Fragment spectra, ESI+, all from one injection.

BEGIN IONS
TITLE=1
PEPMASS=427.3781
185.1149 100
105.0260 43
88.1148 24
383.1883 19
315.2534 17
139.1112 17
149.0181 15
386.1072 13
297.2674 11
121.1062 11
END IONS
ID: Tentative composition C26H51O4+. Retention time: 12.2 min.

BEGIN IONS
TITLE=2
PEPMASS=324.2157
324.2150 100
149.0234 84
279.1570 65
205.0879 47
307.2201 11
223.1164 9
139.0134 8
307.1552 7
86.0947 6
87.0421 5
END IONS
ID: Neutral losses: C2H7N to 279.1570. No confident formula. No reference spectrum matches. Retention time: 12.3 min.

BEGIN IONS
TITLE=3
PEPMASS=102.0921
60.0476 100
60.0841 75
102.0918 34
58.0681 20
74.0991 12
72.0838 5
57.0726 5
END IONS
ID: Tentative composition C5H12NO+. Retention time: 11.5 min.

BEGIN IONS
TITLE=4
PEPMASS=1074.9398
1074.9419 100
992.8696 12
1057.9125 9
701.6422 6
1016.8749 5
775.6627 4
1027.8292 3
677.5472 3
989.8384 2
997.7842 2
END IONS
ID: Tentative composition C70H124NO6+. Retention time: 11.2 min.
Assigned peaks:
m/z 677.5472 C45H73O4+
m/z 701.6422 C46H85O4+
m/z 775.6627 C52H87O4+
m/z 989.8384 C64H111NO6+•
m/z 992.8696 C64H114NO6+ loss of C6H10
m/z 1016.8749 C67H116O6+•
m/z 1057.9125 C70H121O6+ loss of NH3
m/z 1074.9419 C70H124NO6+ (precursor)

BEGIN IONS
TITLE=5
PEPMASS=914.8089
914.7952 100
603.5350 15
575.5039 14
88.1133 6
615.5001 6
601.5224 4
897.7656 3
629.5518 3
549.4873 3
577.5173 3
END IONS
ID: Tentative composition C58H106NO6+. What was isolated is the M+2 isotope of that ion. Retention time: 9.9 min.

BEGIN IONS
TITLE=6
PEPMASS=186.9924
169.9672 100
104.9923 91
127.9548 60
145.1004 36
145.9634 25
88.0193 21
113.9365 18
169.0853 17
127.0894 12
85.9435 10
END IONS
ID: Neutral losses: NH3 to 169.9672. No confident formula. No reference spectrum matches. Retention time: 12.1 min.

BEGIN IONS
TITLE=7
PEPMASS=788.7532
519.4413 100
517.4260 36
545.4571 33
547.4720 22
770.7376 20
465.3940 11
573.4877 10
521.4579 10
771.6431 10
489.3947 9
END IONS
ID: Tentative composition C51H98NO4+. Retention time: 9.5 min.
Assigned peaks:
m/z 465.3940 C29H53O4+
m/z 519.4413 C33H59O4+
m/z 521.4579 C33H61O4+
m/z 547.4720 C35H63O4+
m/z 770.7376 C51H96NO3+ loss of H2O

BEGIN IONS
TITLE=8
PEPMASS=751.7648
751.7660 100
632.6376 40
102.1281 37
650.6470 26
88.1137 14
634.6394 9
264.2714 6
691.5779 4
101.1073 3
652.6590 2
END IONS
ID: Small ions: 102.1281 C6H16N+, 101.1073 C5H13N2+. Tentative formulas, best first: C48H99N2O3+ (45% of fragment height). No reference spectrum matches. Retention time: 8.9 min.

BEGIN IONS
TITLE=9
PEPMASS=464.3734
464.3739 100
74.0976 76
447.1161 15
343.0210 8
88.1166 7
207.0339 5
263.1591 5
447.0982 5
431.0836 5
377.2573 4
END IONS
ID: Small ions: 74.0976 C4H12N+. Tentative formulas, best first: C28H50NO4+ (30% of fragment height). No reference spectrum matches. Retention time: 12.3 min.

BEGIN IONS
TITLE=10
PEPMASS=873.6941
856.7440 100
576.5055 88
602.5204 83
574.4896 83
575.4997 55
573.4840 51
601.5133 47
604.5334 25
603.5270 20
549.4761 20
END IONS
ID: Tentative composition C55H94NaO6+. Another ion of the same compound would help confirm this. Retention time: 10.0 min.

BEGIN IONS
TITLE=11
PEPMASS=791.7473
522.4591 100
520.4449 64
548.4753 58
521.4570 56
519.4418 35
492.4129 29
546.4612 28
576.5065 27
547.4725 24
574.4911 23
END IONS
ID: Tentative composition C51H99O5+. Retention time: 9.7 min.

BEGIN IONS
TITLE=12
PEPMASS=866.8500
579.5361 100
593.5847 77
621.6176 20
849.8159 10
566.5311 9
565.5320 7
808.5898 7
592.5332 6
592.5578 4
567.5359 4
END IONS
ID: Tentative composition C55H112NO5+. Retention time: 11.4 min.

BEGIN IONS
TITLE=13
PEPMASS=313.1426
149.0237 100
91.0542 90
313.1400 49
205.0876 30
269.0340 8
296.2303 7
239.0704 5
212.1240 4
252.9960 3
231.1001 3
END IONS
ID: Tentative composition C19H21O4+. The call may need more than this one scan. Retention time: 12.1 min.
Candidates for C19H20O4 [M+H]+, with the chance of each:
0.48 Benzyl butyl phthalate, CCCCOC(=O)c1ccccc1C(=O)OCc1ccccc1
0.52 something else
Assigned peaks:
m/z 91.0542 C7H7+
m/z 149.0237 C8H5O3+ loss of C11H16O
m/z 239.0704 C15H11O3+ loss of C4H10O

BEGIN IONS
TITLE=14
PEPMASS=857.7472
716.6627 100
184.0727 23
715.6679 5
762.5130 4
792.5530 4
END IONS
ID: Composition C50H102N2O6P+; not identified further. Retention time: 8.8 min.

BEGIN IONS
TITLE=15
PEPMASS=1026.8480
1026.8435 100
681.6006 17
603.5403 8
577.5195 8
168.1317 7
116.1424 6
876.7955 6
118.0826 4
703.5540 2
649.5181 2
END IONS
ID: Tentative composition C67H112NO6+. Retention time: 10.6 min.
Assigned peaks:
m/z 577.5195 C37H69O4+
m/z 649.5181 C43H69O4+
m/z 703.5540 C46H73NO4+•
m/z 876.7955 C62H102NO+ loss of C5H10O5
m/z 1026.8435 C67H112NO6+ (precursor)

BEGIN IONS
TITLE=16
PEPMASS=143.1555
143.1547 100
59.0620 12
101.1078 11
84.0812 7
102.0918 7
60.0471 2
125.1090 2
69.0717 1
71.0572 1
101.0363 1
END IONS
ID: Neutral losses: C3H6 to 101.1078, C3H9N to 84.0812. Small ions: 101.1078 C5H13N2+, 84.0812 C5H10N+. Commonly read as 84.0812 (lysine or pipecolate immonium), though other structures fit. No confident formula. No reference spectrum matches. Retention time: 8.7 min.

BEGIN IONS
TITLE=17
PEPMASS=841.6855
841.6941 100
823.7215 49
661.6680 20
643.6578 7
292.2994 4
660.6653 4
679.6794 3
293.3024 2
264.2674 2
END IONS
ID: Tentative composition C51H94NaO7+. Another ion of the same compound would help confirm this. Retention time: 8.8 min.

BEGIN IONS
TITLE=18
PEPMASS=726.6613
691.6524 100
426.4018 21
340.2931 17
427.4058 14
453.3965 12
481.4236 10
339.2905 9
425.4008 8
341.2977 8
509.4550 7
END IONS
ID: Composition C44H88NO6+; not identified further. This scan alone may not settle the call. Retention time: 9.6 min.
Assigned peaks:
m/z 339.2905 C21H39O3+
m/z 425.4008 C27H53O3+
m/z 453.3965 C28H53O4+
m/z 481.4236 C30H57O4+
m/z 509.4550 C32H61O4+

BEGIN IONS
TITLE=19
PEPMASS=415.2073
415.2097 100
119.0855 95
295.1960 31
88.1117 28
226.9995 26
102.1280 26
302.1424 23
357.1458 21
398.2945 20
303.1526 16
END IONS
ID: Small ions: 119.0855 C9H11+, 102.1280 C6H16N+, 88.1117 C5H14N+. No confident formula. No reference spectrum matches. Retention time: 12.2 min.

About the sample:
Organism: Homo sapiens
Dose: 200 µM oleate for 24 h
Treatment: BSA-oleate
Genotype: PNPLA3 knockdown (shRNA)
Medium: delipidated serum DMEM
Material: HuH-7_Lok liver cell line cells
Strain: HuH-7_Lok
Project: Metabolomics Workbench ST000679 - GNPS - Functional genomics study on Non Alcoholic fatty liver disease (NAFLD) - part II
Tags: Metabolomics Workbench, ST000679, MS analysis
